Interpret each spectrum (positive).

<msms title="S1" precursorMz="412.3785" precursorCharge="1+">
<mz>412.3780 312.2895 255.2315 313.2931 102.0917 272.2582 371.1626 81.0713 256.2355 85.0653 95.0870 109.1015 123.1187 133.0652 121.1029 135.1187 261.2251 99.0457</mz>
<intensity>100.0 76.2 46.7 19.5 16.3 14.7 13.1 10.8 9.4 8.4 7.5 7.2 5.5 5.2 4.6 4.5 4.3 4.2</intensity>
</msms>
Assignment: Formula candidates: C25H50NO3+, score 0.83. The first would be C25H49NO3 as [M+H]+. If C25H50NO3+: assigned ions: 312.2895 C19H38NO2+, 272.2582 C16H34NO2+, 255.2315 C16H31O2+, 133.0652 C9H9O+, 109.1015 C8H13+, 102.0917 C5H12NO+, 85.0653 C5H9O+. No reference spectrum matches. Observed at 316 s.

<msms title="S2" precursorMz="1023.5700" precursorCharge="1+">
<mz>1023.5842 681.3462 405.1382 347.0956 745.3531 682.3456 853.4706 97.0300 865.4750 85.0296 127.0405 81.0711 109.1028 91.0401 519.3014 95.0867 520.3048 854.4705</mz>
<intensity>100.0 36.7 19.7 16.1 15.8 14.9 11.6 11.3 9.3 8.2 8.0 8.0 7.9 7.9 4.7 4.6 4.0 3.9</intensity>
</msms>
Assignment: Low-mass fragments fit 95.0867 C7H11+. No formula scored well. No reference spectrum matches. Observed at 323 s.

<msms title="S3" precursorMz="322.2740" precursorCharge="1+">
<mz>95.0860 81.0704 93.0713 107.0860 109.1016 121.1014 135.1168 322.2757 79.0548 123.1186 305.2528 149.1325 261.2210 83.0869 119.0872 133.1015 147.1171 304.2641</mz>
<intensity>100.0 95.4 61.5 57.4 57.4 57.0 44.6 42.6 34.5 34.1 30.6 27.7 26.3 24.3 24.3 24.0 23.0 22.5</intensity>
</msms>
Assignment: A weak lead: NAE 18:3, C20H35NO2, [M+H]+. Observed at 320 s.
Peak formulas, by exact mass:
  79.0548 C6H7+
  81.0704 C6H9+
  95.0860 C7H11+
  107.0860 C8H11+
  109.1016 C8H13+
  133.1015 C10H13+
  135.1168 C10H15+
  147.1171 C11H15+
  149.1325 C11H17+
  261.2210 C18H29O+ loss of C2H7NO
  304.2641 C20H34NO+ loss of H2O
  322.2757 precursor

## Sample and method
Source: Zea mays
Acquired on: Q-Exactive
Run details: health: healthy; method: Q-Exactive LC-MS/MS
Study: 3D-Maize I
MassIVE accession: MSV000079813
